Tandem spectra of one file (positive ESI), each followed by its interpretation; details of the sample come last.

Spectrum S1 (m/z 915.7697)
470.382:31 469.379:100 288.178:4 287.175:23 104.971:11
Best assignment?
Tentative composition C52H110NaO6P2+. tR 406 s.
Assigned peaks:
- m/z 287.175 C13H29NaO3P+
- m/z 104.971 H3NaO3P+

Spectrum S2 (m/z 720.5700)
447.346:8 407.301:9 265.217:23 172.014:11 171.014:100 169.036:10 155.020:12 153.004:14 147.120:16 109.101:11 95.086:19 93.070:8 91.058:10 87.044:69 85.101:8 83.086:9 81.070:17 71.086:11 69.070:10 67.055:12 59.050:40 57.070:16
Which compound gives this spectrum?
Low-mass fragments fit 109.101 C8H13+, 95.086 C7H11+, 93.070 C7H9+, 87.044 C4H7O2+, 85.101 C6H13+, 83.086 C6H11+, 81.070 C6H9+, 71.086 C5H11+, 69.070 C5H9+, 67.055 C5H7+, 59.050 C3H7O+, 57.070 C4H9+. tR 400 s.

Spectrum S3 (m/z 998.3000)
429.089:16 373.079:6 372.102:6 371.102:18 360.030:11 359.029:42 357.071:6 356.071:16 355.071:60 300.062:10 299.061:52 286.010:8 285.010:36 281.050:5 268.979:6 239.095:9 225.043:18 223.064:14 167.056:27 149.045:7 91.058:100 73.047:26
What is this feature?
Reads as siloxane background ion. tR 408 s.

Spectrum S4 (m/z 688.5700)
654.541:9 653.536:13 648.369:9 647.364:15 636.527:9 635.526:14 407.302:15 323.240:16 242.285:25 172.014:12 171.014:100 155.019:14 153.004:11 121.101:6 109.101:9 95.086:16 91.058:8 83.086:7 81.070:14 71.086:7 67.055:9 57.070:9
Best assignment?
Low-mass fragments fit 121.101 C9H13+, 109.101 C8H13+, 95.086 C7H11+, 83.086 C6H11+, 81.070 C6H9+, 71.086 C5H11+, 67.055 C5H7+, 57.070 C4H9+. tR 403 s.

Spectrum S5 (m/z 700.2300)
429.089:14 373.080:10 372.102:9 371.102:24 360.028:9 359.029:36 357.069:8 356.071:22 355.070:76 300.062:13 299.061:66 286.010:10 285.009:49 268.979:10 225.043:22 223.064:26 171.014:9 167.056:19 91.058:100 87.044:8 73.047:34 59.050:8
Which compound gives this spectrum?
Reads as siloxane background ion. tR 410 s.

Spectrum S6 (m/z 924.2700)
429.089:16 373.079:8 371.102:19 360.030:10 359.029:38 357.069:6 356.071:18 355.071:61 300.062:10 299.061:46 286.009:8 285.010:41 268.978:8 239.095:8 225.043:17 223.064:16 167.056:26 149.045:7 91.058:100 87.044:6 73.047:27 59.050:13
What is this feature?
Reads as siloxane background ion. tR 406 s.

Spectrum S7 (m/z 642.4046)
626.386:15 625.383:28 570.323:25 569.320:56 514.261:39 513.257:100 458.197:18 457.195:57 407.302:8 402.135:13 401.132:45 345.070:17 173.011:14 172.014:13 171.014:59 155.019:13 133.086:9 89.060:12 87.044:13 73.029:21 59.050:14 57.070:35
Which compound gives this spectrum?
Low-mass fragments fit 89.060 C4H9O2+, 87.044 C4H7O2+, 73.029 C3H5O2+, 59.050 C3H7O+, 57.070 C4H9+. tR 404 s.

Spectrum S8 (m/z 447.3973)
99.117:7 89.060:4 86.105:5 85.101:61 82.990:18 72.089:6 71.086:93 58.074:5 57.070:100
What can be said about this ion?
C26H56O3P+; most likely C26H55O3P as [M+H]+. No structure assigned. tR 401 s.
Candidates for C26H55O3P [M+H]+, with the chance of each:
- ditridecyl hydrogen phosphite, CCCCCCCCCCCCCOP(O)OCCCCCCCCCCCCC 30%
- bis(11-methyldodecyl) hydrogen phosphite, CC(C)CCCCCCCCCCOP(O)OCCCCCCCCCCC(C)C 7%
- octyl bis(3,5,5-trimethylhexyl) phosphite, CCCCCCCCOP(OCCC(C)CC(C)(C)C)OCCC(C)CC(C)(C)C 4%
- decyl dioctyl phosphite, CCCCCCCCCCOP(OCCCCCCCC)OCCCCCCCC 4%
- CC(C)CCCCCCCOP(OCCCCCC(C)C)OCCCCCC(C)C (in silico) 3%
- something else 52%
Assigned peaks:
- m/z 99.117 C7H15+
- m/z 85.101 C6H13+
- m/z 82.990 H4O3P+
- m/z 71.086 C5H11+
- m/z 57.070 C4H9+

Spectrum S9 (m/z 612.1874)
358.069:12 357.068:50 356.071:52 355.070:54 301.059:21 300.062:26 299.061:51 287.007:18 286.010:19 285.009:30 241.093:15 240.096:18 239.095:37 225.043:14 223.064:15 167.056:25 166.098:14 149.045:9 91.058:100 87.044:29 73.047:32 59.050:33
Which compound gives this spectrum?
Low-mass fragments fit 87.044 C4H7O2+, 59.050 C3H7O+. tR 406 s.

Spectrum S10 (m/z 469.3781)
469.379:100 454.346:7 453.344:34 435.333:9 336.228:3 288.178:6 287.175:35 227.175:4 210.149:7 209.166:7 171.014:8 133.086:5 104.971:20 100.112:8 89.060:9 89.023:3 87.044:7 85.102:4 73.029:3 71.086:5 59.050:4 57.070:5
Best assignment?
Tentative composition C26H55NaO3P+. tR 401 s.
Candidates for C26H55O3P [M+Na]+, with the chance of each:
- ditridecyl hydrogen phosphite, CCCCCCCCCCCCCOP(O)OCCCCCCCCCCCCC 48%
- something else 52%
Assigned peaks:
- m/z 469.379 precursor
- m/z 453.344 C25H51NaO3P+ (loss of CH4)
- m/z 287.175 C13H29NaO3P+ (loss of C13H26)
- m/z 104.971 H3NaO3P+
- m/z 85.102 C6H13+
- m/z 71.086 C5H11+
- m/z 57.070 C4H9+

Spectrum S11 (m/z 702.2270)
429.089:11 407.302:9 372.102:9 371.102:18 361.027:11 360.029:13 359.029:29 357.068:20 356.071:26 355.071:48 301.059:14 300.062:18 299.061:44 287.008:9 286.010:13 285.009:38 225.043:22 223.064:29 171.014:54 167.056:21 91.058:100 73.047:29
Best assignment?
Not annotated. tR 408 s.

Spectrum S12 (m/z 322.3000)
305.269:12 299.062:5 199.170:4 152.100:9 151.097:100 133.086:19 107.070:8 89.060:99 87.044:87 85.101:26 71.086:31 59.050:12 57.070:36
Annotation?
Low-mass fragments fit 107.070 C4H11O3+, 89.060 C4H9O2+, 87.044 C4H7O2+, 85.101 C6H13+, 71.086 C5H11+, 59.050 C3H7O+, 57.070 C4H9+. Commonly read as 89.060 (polyethylene glycol unit), though other structures fit. tR 409 s.

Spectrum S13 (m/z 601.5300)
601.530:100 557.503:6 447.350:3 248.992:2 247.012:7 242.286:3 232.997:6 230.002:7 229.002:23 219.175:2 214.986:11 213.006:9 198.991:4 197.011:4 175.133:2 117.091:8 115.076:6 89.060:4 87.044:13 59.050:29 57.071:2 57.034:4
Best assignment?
Tentative composition C36H70N2NaO3+. Another ion of the same compound would help confirm this. tR 403 s.
Assigned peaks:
- m/z 601.530 precursor
- m/z 242.286 C16H36N+
- m/z 219.175 C15H23O+
- m/z 175.133 C9H19O3+
- m/z 117.091 C6H13O2+
- m/z 115.076 C6H11O2+
- m/z 87.044 C4H7O2+
- m/z 59.050 C3H7O+
- m/z 57.071 C4H9+
- m/z 57.034 C3H5O+

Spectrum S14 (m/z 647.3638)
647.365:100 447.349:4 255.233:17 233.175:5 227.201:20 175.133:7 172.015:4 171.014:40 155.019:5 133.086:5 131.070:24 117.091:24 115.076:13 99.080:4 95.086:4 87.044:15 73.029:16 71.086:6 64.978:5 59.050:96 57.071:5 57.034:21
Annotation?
Low-mass fragments fit 87.044 C4H7O2+, 73.029 C3H5O2+, 71.086 C5H11+, 59.050 C3H7O+, 57.071 C4H9+, 57.034 C3H5O+. tR 405 s.

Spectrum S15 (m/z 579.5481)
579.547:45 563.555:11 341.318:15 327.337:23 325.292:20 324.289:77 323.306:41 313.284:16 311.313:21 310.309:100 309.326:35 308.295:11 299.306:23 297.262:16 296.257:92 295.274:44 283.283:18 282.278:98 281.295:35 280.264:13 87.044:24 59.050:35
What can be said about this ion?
C36H71N2O3+; most likely C36H70N2O3 as [M+H]+. No structure assigned. tR 407 s.
Candidates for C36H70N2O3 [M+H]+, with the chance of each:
- CCCCCCCCCCCCCCCC(=O)NCCN(C(C)=O)C(=O)CCCCCCCCCCCCCCC (in silico) 15%
- something else 85%
Assigned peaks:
- m/z 579.547 precursor
- m/z 341.318 C20H41N2O2+
- m/z 327.337 C20H43N2O+
- m/z 324.289 C20H38NO2+
- m/z 323.306 C20H39N2O+
- m/z 313.284 C18H37N2O2+
- m/z 310.309 C20H40NO+
- m/z 309.326 C20H41N2+
- m/z 308.295 C20H38NO+
- m/z 299.306 C18H39N2O+
- m/z 296.257 C18H34NO2+
- m/z 295.274 C18H35N2O+
- m/z 282.278 C18H36NO+
- m/z 281.295 C18H37N2+
- m/z 280.264 C18H34NO+
- m/z 87.044 C4H7O2+
- m/z 59.050 C3H7O+

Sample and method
Mass spectrometer: Q Exactive
Preparation in this study: Thermo Vanquish UHPLC coupled to Q Exactive, data-dependent acquisition, positive ionisation mode.
Method: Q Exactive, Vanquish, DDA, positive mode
Title: cyclic peptide 94NPD2 - positive mode
MassIVE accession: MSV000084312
